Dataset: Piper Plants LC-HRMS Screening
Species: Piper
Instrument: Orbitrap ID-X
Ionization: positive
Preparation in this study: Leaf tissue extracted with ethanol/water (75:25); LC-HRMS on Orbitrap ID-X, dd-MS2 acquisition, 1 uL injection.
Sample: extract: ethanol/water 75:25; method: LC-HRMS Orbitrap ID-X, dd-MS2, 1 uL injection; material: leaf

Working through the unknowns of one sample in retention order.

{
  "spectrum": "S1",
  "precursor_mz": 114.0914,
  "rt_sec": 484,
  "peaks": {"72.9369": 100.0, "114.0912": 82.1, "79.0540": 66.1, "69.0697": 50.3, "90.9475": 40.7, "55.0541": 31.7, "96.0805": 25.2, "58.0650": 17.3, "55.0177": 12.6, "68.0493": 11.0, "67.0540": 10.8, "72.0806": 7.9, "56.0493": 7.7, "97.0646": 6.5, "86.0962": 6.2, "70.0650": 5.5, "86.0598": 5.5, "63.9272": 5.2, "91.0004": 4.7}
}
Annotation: Ion C6H12NO+, likely [M+H]+ of C6H11NO; structure open.
Ranked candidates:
- Caprolactam, OC1=NCCCCC1 as [M+H]+: 0.12
- Aminocaproic acid, NCCCCCC(=O)O as [M+H-H2O]+: 0.04
- Leucine, CC(C)CC(N)C(=O)O as [M+H-H2O]+: 0.04
- 3-iminohexan-2-one, CCCC(=N)C(C)=O as [M+H]+: 0.03
- other: 0.77
Assigned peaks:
- 114.0912 precursor
- 97.0646 C6H9O+ (NH3 lost)
- 96.0805 C6H10N+ (H2O lost)
- 86.0962 C5H12N+ (CO lost)
- 86.0598 C4H8NO+ (C2H4 lost)
- 79.0540 C6H7+ (H2O + NH3 lost)
- 72.0806 C4H10N+ (C2H2O lost)
- 70.0650 C4H8N+ (C2H4O lost)
- 69.0697 C5H9+ (CH3NO lost)
- 68.0493 C4H6N+ (C2H6O lost)
- 67.0540 C5H7+ (CH5NO lost)
- 58.0650 C3H8N+ (C3H4O lost)
- 56.0493 C3H6N+ (C3H6O lost)
- 55.0541 C4H7+ (C2H5NO lost)
- 55.0177 C3H3O+ (C3H9N lost)

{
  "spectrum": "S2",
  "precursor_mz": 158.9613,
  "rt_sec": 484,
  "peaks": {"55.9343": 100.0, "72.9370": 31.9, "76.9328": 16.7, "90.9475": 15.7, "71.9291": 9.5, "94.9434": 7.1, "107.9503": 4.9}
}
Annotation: Reads as inorganic or metal-containing ion.

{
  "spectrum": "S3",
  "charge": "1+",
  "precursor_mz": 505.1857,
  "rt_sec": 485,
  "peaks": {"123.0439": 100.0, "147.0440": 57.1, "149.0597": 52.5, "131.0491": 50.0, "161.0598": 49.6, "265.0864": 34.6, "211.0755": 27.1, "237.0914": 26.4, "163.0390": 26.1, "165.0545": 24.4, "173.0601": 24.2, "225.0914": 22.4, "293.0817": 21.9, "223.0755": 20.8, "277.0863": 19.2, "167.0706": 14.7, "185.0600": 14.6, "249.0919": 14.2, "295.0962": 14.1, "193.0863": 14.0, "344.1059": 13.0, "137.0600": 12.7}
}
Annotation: Ion formula probably C29H29O8+.
Assigned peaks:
- 295.0962 C18H15O4+
- 277.0863 C18H13O3+
- 265.0864 C17H13O3+
- 237.0914 C16H13O2+
- 225.0914 C15H13O2+
- 223.0755 C15H11O2+
- 211.0755 C14H11O2+
- 193.0863 C11H13O3+
- 185.0600 C12H9O2+
- 173.0601 C11H9O2+
- 167.0706 C9H11O3+
- 165.0545 C9H9O3+
- 163.0390 C9H7O3+
- 161.0598 C10H9O2+
- 149.0597 C9H9O2+
- 147.0440 C9H7O2+
- 137.0600 C8H9O2+
- 131.0491 C9H7O+
- 123.0439 C7H7O2+

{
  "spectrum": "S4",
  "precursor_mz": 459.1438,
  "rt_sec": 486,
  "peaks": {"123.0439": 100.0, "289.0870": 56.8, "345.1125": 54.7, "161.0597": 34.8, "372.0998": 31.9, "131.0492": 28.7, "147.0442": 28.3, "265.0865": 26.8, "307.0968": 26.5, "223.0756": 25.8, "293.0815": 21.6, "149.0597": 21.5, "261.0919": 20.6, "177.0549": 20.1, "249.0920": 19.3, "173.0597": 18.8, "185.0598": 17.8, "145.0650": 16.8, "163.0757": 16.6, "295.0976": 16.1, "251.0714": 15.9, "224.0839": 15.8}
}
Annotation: Ion C27H23O7+, likely [M+H]+ of C27H22O7; structure open.
Assigned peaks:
- 372.0998 C23H16O5+•
- 345.1125 C22H17O4+ (C5H6O3 lost)
- 307.0968 C19H15O4+ (C8H8O3 lost)
- 293.0815 C18H13O4+ (C9H10O3 lost)
- 265.0865 C17H13O3+ (C10H10O4 lost)
- 224.0839 C15H12O2+•
- 223.0756 C15H11O2+
- 185.0598 C12H9O2+
- 177.0549 C10H9O3+
- 173.0597 C11H9O2+
- 163.0757 C10H11O2+
- 161.0597 C10H9O2+
- 149.0597 C9H9O2+
- 147.0442 C9H7O2+
- 145.0650 C10H9O+
- 131.0492 C9H7O+
- 123.0439 C7H7O2+

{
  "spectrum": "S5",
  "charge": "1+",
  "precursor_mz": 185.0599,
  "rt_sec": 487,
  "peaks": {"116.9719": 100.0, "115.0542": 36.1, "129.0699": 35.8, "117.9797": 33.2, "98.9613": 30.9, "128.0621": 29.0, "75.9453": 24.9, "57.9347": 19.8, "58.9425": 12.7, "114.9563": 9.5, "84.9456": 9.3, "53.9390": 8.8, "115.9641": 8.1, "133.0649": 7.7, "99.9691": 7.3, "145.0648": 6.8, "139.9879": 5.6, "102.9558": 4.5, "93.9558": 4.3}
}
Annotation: Ion formula probably C12H9O2+. May be an in-source fragment. Much of the strong signal is not assigned to this ion.

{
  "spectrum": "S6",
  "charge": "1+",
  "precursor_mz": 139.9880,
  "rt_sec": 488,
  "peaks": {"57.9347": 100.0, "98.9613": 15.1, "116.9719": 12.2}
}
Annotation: Reads as inorganic or metal-containing ion.

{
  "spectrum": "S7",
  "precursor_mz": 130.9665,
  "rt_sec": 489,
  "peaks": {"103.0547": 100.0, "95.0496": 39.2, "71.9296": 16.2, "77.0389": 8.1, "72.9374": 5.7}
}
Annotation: Reads as inorganic or metal-containing ion. This scan alone may not settle the call.

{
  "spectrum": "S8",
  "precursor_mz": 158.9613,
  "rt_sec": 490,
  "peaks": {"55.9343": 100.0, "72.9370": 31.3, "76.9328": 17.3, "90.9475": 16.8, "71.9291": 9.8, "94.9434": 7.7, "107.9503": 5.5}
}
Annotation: Reads as inorganic or metal-containing ion.

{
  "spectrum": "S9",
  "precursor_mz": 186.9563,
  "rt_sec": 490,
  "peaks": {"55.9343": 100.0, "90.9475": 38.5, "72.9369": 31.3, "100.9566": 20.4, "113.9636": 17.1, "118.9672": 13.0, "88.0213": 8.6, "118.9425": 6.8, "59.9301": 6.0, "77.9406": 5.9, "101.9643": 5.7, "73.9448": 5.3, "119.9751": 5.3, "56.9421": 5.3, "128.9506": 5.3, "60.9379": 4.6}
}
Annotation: Reads as inorganic or metal-containing ion.

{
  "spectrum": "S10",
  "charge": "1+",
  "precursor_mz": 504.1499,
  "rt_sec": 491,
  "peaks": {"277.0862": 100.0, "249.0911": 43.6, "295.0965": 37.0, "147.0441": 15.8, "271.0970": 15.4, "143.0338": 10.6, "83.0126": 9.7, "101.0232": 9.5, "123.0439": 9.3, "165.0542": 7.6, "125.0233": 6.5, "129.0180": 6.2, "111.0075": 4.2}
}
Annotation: Candidate ion formulas, none certain: C24H26NO11+, score 0.88. If right, neutral C24H22O11, [M+NH4]+. If C24H26NO11+: assigned ions: 295.0965 C18H15O4+, 277.0862 C18H13O3+, 271.0970 C16H15O4+, 249.0911 C17H13O2+, 165.0542 C9H9O3+, 147.0441 C9H7O2+, 143.0338 C6H7O4+, 129.0180 C5H5O4+, 125.0233 C6H5O3+, 123.0439 C7H7O2+, 111.0075 C5H3O3+, 101.0232 C4H5O3+, 83.0126 C4H3O2+. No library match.

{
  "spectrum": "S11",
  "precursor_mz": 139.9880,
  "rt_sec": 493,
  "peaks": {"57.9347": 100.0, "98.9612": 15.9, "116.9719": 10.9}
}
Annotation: Reads as inorganic or metal-containing ion.

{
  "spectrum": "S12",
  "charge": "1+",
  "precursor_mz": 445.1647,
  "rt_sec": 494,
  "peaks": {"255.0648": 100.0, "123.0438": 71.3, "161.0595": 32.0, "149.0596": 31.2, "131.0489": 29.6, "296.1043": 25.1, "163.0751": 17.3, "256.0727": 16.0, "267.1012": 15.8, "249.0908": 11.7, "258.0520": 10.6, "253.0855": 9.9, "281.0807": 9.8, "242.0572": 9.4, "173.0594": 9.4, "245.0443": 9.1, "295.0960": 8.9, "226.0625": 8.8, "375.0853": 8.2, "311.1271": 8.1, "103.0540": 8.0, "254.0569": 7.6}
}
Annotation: Ion C27H25O6+, likely [M+H]+ of C27H24O6; structure open.
Assigned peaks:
- 375.0853 C22H15O6+ (C5H10 lost)
- 311.1271 C19H19O4+ (C8H6O2 lost)
- 296.1043 C18H16O4+•
- 295.0960 C18H15O4+ (C9H10O2 lost)
- 281.0807 C17H13O4+ (C10H12O2 lost)
- 267.1012 C17H15O3+ (C10H10O3 lost)
- 258.0520 C14H10O5+•
- 256.0727 C15H12O4+•
- 255.0648 C15H11O4+ (C12H14O2 lost)
- 253.0855 C16H13O3+ (C11H12O3 lost)
- 249.0908 C17H13O2+ (C10H12O4 lost)
- 245.0443 C13H9O5+
- 173.0594 C11H9O2+
- 163.0751 C10H11O2+
- 161.0595 C10H9O2+
- 149.0596 C9H9O2+
- 131.0489 C9H7O+
- 123.0438 C7H7O2+
- 103.0540 C8H7+

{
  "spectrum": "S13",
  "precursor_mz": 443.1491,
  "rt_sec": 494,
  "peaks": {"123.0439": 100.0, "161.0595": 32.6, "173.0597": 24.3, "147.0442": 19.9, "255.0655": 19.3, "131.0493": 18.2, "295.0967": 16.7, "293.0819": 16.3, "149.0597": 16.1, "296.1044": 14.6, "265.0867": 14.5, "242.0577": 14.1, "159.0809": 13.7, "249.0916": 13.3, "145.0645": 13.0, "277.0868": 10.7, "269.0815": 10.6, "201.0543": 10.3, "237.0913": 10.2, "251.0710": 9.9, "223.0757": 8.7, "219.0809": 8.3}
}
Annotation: Tentatively Mulberrofuran H, CC12C=C(c3c(O)cc(-c4cc5ccc(O)cc5o4)cc3O)CC(C1)c1ccc(O)cc1O2 (C27H22O6, [M+H]+).
Ranked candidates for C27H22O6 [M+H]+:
- Mulberrofuran H, CC12C=C(c3c(O)cc(-c4cc5ccc(O)cc5o4)cc3O)CC(C1)c1ccc(O)cc1O2: 0.50
- other: 0.50
Assigned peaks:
- 296.1044 C18H16O4+•
- 295.0967 C18H15O4+ (C9H8O2 lost)
- 269.0815 C16H13O4+ (C11H10O2 lost)
- 255.0655 C15H11O4+ (C12H12O2 lost)
- 249.0916 C17H13O2+ (C10H10O4 lost)
- 242.0577 C14H10O4+•
- 237.0913 C16H13O2+
- 223.0757 C15H11O2+
- 219.0809 C16H11O+
- 201.0543 C12H9O3+
- 173.0597 C11H9O2+
- 161.0595 C10H9O2+
- 159.0809 C11H11O+
- 149.0597 C9H9O2+
- 147.0442 C9H7O2+
- 145.0645 C10H9O+
- 131.0493 C9H7O+
- 123.0439 C7H7O2+

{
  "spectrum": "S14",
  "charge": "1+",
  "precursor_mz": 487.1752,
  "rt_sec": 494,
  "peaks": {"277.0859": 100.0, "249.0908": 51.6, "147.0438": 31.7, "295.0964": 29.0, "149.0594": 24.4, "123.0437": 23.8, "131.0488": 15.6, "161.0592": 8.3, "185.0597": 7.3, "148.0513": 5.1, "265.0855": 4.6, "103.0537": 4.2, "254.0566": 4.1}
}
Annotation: Candidate ion formulas, none certain: C29H27O7+, score 0.90. If C29H27O7+: main product ions: 295.0964 C18H15O4+, 277.0859 C18H13O3+, 265.0855 C17H13O3+, 249.0908 C17H13O2+, 185.0597 C12H9O2+, 161.0592 C10H9O2+, 149.0594 C9H9O2+, 147.0438 C9H7O2+, 131.0488 C9H7O+, 123.0437 C7H7O2+, 103.0537 C8H7+. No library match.

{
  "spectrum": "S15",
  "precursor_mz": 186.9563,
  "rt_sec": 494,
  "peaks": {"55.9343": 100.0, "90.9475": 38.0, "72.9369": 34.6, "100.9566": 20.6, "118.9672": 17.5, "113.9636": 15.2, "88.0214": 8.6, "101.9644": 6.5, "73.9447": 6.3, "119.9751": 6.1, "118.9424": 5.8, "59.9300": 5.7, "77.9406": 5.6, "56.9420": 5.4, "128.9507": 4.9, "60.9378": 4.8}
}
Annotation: Reads as inorganic or metal-containing ion.

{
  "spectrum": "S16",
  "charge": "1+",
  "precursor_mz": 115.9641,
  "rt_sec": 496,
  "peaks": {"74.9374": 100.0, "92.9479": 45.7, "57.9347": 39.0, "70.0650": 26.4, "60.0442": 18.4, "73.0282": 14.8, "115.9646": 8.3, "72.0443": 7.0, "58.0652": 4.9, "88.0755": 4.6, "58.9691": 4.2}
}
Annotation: Reads as nickel adduct ion (NiC2H4NO+).

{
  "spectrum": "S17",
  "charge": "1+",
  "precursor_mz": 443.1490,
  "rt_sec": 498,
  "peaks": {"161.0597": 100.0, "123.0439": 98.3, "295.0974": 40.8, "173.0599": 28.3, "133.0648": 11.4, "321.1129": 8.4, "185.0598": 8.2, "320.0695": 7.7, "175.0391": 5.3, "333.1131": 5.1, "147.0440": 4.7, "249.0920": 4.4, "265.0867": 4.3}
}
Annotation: Ion C27H23O6+, likely [M+H]+ of C27H22O6; structure open.
Assigned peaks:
- 321.1129 C20H17O4+ (C7H6O2 lost)
- 185.0598 C12H9O2+
- 175.0391 C10H7O3+
- 173.0599 C11H9O2+
- 161.0597 C10H9O2+
- 147.0440 C9H7O2+
- 133.0648 C9H9O+
- 123.0439 C7H7O2+

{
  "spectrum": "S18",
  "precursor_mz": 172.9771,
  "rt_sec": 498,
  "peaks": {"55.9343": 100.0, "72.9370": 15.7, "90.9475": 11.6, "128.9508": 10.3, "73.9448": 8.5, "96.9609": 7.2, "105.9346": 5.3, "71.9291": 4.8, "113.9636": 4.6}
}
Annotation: Reads as inorganic or metal-containing ion.

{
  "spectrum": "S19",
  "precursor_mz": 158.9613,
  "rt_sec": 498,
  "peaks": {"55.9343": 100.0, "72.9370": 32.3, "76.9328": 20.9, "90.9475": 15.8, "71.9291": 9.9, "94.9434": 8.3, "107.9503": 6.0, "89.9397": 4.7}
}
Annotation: Reads as inorganic or metal-containing ion.

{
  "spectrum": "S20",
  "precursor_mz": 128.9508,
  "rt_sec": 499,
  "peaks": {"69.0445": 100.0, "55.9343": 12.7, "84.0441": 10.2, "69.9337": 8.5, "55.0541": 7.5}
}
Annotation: Ion formula probably C2H3Cl2O2+. The call may need more than this one scan. Much of the strong signal is not assigned to this ion.

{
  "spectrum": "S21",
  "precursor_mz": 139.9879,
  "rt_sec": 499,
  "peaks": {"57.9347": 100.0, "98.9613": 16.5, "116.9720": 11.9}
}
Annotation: Reads as inorganic or metal-containing ion.

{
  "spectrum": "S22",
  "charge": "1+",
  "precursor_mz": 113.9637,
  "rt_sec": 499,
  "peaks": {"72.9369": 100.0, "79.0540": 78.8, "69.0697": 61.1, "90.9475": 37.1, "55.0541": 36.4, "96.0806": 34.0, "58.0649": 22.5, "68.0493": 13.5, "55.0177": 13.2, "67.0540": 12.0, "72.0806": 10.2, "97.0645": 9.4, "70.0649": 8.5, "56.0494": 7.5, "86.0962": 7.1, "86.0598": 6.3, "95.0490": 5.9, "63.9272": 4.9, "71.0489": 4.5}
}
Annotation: Formula: undetermined. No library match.
